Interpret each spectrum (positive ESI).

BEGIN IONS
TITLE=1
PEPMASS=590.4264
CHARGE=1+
89.0603 100
93.0704 20 C7H9+
121.0651 54 C8H9O+
133.0862 68
135.0802 24 C9H11O+
147.0806 29 C10H11O+
149.0961 23 C10H13O+
165.0917 23 C10H13O2+
247.2059 21 C17H27O+
291.2320 38 C19H31O2+
END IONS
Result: [M+NH4]+ of C31H56O9; a weak lead is CCCCCCCCCc1ccc(OCCOCCOCCOCCOCCOCCOCCOCCO)cc1 or something close to it. Likely class: Phenol ethers. Retention time: 10.7 min.
Chance of each structure for C31H56O9 [M+NH4]+: CCCCCCCCCc1ccc(OCCOCCOCCOCCOCCOCCOCCOCCO)cc1 (0.30) | CCCCCCC(C)(C)c1ccc(OCCOCCOCCOCCOCCOCCOCCOCCO)cc1 (0.20) | not listed (0.50)

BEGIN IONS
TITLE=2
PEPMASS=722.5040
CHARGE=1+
85.1019 7 C6H13+
87.0446 10 C4H7O2+
89.0603 31 C4H9O2+
133.0860 22 C6H13O3+
149.0962 6 C10H13O+
177.1126 6 C8H17O4+
203.1072 10 C13H15O2+
247.2053 8 C17H27O+
259.1693 100 C17H23O2+
291.2317 12 C19H31O2+
END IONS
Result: [M+NH4]+ of C37H68O12; a weak lead is CCCCCCCCCc1ccc(OCCOCCOCCOCCOCCOCCOCCOCCOCCOCCOCCO)cc1 or something close to it. Likely class: Phenol ethers. This scan alone may not settle the call. Retention time: 10.6 min.
Chance of each structure for C37H68O12 [M+NH4]+: CCCCCCCCCc1ccc(OCCOCCOCCOCCOCCOCCOCCOCCOCCOCCOCCO)cc1 (0.30) | CCCCCCC(C)(C)c1ccc(OCCOCCOCCOCCOCCOCCOCCOCCOCCOCCOCCO)cc1 (0.09) | CCC(C)CCC(CC)c1ccc(OCCOCCOCCOCCOCCOCCOCCOCCOCCOCCOCCO)cc1 (0.05) | not listed (0.56)

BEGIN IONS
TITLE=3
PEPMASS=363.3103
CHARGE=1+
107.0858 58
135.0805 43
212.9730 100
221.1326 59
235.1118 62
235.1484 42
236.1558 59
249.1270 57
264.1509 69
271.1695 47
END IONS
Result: Best ion formula, uncertain: C20H43O5+. This scan alone may not settle the call. Some main peaks are unassigned, so the spectrum may be mixed. Retention time: 10.6 min.

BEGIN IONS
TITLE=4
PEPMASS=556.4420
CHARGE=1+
87.0446 5 C4H7O2+
89.0603 100 C4H9O2+
133.0861 71 C6H13O3+
177.1122 20 C8H17O4+
283.1752 4
371.2278 29 C16H35O9+ (loss of C12H27N)
END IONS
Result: [M+NH4]+ of C28H58O9; probably Octaethylene glycol monododecyl ether, CCCCCCCCCCCCOCCOCCOCCOCCOCCOCCOCCOCCO or a near isomer. Likely class: Organooxygen compounds. Retention time: 10.6 min.
Chance of each structure for C28H58O9 [M+NH4]+: Octaethylene glycol monododecyl ether, CCCCCCCCCCCCOCCOCCOCCOCCOCCOCCOCCOCCO (0.75) | not listed (0.25)

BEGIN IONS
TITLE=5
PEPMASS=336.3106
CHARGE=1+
85.1018 11 C6H13+
87.0446 3
89.0603 66
107.0704 3
133.0861 15
151.0965 100 C6H15O4+ (loss of C12H27N)
319.2844 5 C18H39O4+ (loss of NH3)
END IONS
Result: [M+NH4]+ of C18H38O4; probably Triethylene Glycol Monododecyl Ether, CCCCCCCCCCCCOCCOCCOCCO or a near isomer. Retention time: 10.6 min.
Chance of each structure for C18H38O4 [M+NH4]+: Triethylene Glycol Monododecyl Ether, CCCCCCCCCCCCOCCOCCOCCO (0.71) | 2-[2-[2-(10-methylundecoxy)ethoxy]ethoxy]ethanol, CC(C)CCCCCCCCCOCCOCCOCCO (0.06) | 2-[2-[2-(3-methylundecoxy)ethoxy]ethoxy]ethanol, CCCCCCCCC(C)CCOCCOCCOCCO (0.05) | 2-[2-[2-(9-methylundecoxy)ethoxy]ethoxy]ethanol, CCC(C)CCCCCCCCOCCOCCOCCO (0.04) | 2-[2-[2-(5-methylundecoxy)ethoxy]ethoxy]ethanol, CCCCCCC(C)CCCCOCCOCCOCCO (0.03) | not listed (0.11)

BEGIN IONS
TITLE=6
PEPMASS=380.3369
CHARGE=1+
85.1018 3
89.0603 68
107.0707 6 C4H11O3+
133.0861 41
151.0967 8 C6H15O4+
177.1124 9
195.1228 100 C8H19O5+ (loss of C12H27N)
235.0697 4
331.1914 4
363.3105 4
END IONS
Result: [M+NH4]+ of C20H42O5; a weak lead is 3,6,9,12-Tetraoxatetracosan-1-ol, CCCCCCCCCCCCOCCOCCOCCOCCO or something close to it. Likely class: Organooxygen compounds. Retention time: 10.6 min.
Chance of each structure for C20H42O5 [M+NH4]+: 3,6,9,12-Tetraoxatetracosan-1-ol, CCCCCCCCCCCCOCCOCCOCCOCCO (0.67) | 2-[2-[2-(2-dodecan-2-yloxyethoxy)ethoxy]ethoxy]ethanol, CCCCCCCCCCC(C)OCCOCCOCCOCCO (0.09) | 2-[2-[2-(2-dodecan-3-yloxyethoxy)ethoxy]ethoxy]ethanol, CCCCCCCCCC(CC)OCCOCCOCCOCCO (0.06) | not listed (0.18)

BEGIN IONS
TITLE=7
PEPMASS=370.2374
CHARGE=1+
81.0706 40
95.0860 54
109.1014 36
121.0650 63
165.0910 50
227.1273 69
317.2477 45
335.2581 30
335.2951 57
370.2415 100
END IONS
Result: Small ions: 121.0650 C8H9O+, 109.1014 C8H13+, 95.0860 C7H11+, 81.0706 C6H9+. No formula scored well. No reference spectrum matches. Retention time: 10.7 min.

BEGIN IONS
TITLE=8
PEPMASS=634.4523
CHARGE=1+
85.1017 23 C6H13+
87.0447 19 C4H7O2+
89.0603 100 C4H9O2+
121.0652 27 C8H9O+
133.0861 70 C6H13O3+
165.0910 18 C10H13O2+
177.1131 21 C8H17O4+
184.0738 22 C9H12O4+•
247.2059 21 C17H27O+
291.2314 36
END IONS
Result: Tentatively Nonoxynol-9, CCCCCCCCCc1ccc(OCCOCCOCCOCCOCCOCCOCCOCCOCCO)cc1 (C33H60O10, [M+NH4]+). Retention time: 10.7 min.
Chance of each structure for C33H60O10 [M+NH4]+: Nonoxynol-9, CCCCCCCCCc1ccc(OCCOCCOCCOCCOCCOCCOCCOCCOCCO)cc1 (0.51) | CCCCCCC(C)(C)c1ccc(OCCOCCOCCOCCOCCOCCOCCOCCOCCO)cc1 (0.08) | CCC(C)CC(C)(CC)c1ccc(OCCOCCOCCOCCOCCOCCOCCOCCOCCO)cc1 (0.06) | CCC(C)CCC(CC)c1ccc(OCCOCCOCCOCCOCCOCCOCCOCCOCCO)cc1 (0.06) | not listed (0.29)

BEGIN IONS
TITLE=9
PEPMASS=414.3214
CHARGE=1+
85.1019 18 C6H13+
89.0603 51
93.0704 13 C7H9+
99.0446 15 C5H7O2+
121.0651 76 C8H9O+
133.0862 24
165.0912 47 C10H13O2+
209.1170 12 C12H17O3+
271.1541 100 C14H23O5+ (loss of C9H21N)
397.2943 10 C23H41O5+ (loss of NH3)
END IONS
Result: Ion C23H44NO5+, likely [M+NH4]+ of C23H40O5; structure open. Retention time: 10.7 min.
Chance of each structure for C23H40O5 [M+NH4]+: CCCCCCC(C)(C)c1ccc(OCCOCCOCCOCCO)cc1 (0.30) | not listed (0.70)

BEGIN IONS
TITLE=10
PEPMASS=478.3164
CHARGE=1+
81.0705 14 C6H9+
93.0706 14 C7H9+
95.0861 16 C7H11+
99.0445 16 C5H7O2+
109.1016 16 C8H13+
121.1014 15 C9H13+
199.1120 19 C14H15O+
351.2322 42 C24H31O2+ (loss of C3H13NO4)
369.2434 100 C24H33O3+ (loss of C3H11NO3)
442.3528 14
END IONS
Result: Ion C27H44NO6+, likely [M+NH4]+ of C27H40O6; structure open. Retention time: 10.7 min.

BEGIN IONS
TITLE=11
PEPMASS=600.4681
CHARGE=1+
89.0603 100 C4H9O2+
95.0497 9 C6H7O+
107.0861 9 C8H11+
109.0652 8 C7H9O+
109.1015 9 C8H13+
133.0861 84 C6H13O3+
135.0807 8 C9H11O+
157.1015 8 C12H13+
177.1124 18 C8H17O4+
415.2540 25 C18H39O10+ (loss of C12H27N)
END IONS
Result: [M+NH4]+ of C30H62O10; probably Polidocanol, CCCCCCCCCCCCOCCOCCOCCOCCOCCOCCOCCOCCOCCO or a near isomer. Retention time: 10.6 min.
Chance of each structure for C30H62O10 [M+NH4]+: Polidocanol, CCCCCCCCCCCCOCCOCCOCCOCCOCCOCCOCCOCCOCCO (0.78) | not listed (0.22)

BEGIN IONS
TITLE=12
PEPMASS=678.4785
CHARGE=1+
85.1016 16 C6H13+
87.0447 20 C4H7O2+
89.0602 100 C4H9O2+
121.0650 20 C8H9O+
133.0860 72 C6H13O3+
147.0804 14 C10H11O+
177.1124 14 C8H17O4+
184.0737 24 C9H12O4+•
247.2055 24 C17H27O+
291.2314 43
END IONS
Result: [M+NH4]+ of C35H64O11; a weak lead is CCCCCCCCCc1ccc(OCCOCCOCCOCCOCCOCCOCCOCCOCCOCCO)cc1 or something close to it. Retention time: 10.6 min.
Chance of each structure for C35H64O11 [M+NH4]+: CCCCCCCCCc1ccc(OCCOCCOCCOCCOCCOCCOCCOCCOCCOCCO)cc1 (0.17) | CCCCCCC(C)(C)c1ccc(OCCOCCOCCOCCOCCOCCOCCOCCOCCOCCO)cc1 (0.14) | CC(C)CC(C)CC(C)c1ccc(OCCOCCOCCOCCOCCOCCOCCOCCOCCOCCO)cc1 (0.06) | not listed (0.63)

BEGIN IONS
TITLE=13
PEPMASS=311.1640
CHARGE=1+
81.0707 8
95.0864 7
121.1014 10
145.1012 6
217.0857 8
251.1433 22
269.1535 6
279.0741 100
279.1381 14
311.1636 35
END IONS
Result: Best ion formula, uncertain: C20H23O3+. Retention time: 10.6 min.

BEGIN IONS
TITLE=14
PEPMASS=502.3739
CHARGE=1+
85.1017 23 C6H13+
89.0603 100
121.0651 59 C8H9O+
133.0861 81
147.0806 19 C10H11O+
165.0911 47 C10H13O2+
247.2061 25 C17H27O+
291.2322 43
359.2063 49 C18H31O7+ (loss of C9H21N)
485.3483 27 C27H49O7+ (loss of NH3)
END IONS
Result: [M+NH4]+ of C27H48O7; a weak lead is CCCCCCCCCc1ccc(OCCOCCOCCOCCOCCOCCO)cc1 or something close to it. Likely class: Benzene and substituted derivatives. Retention time: 10.7 min.
Chance of each structure for C27H48O7 [M+NH4]+: CCCCCCC(C)(C)c1ccc(OCCOCCOCCOCCOCCOCCO)cc1 (0.21) | CCCCCCCCCc1ccc(OCCOCCOCCOCCOCCOCCO)cc1 (0.14) | not listed (0.65)

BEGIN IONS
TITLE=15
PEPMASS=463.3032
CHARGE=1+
89.0607 11
93.0707 11 C7H9+
95.0862 16 C7H11+
107.0860 18 C8H11+
119.0860 14 C9H11+
121.1013 15 C9H13+
133.1020 12 C10H13+
171.1180 11 C13H15+
213.1292 11
463.3057 100 C25H44NaO6+ (precursor)
END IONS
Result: Ion C25H44NaO6+, likely [M+Na]+ of C25H44O6; structure open. This ion alone may not settle the call. Retention time: 10.7 min.

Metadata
Source given for the study: environmental samples
Instrument: Q Exactive
Preparation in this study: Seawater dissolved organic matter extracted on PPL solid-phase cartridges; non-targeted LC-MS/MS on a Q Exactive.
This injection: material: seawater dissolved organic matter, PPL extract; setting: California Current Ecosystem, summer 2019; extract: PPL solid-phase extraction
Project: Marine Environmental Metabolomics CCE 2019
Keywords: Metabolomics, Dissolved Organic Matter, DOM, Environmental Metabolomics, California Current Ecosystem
